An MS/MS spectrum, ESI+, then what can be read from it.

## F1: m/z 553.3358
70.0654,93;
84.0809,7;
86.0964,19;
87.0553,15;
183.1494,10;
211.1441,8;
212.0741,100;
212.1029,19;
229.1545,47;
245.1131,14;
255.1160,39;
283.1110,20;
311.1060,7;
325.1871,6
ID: Likely formula C26H44N6O7 ([M+H]+, ion C26H45N6O7+). Estimated probability 0.90. Retention time: 2.6 min.

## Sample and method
Source: Lactobacillus gasseri
MS platform: Q Exactive
Preparation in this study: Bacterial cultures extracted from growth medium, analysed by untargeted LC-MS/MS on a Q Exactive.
Sample: treatment: bile acids added; material: bacterial culture; time: 72 h; strain: G000014425 | Lactobacillus gasseri ATCC 33323 = JCM 1131
Project: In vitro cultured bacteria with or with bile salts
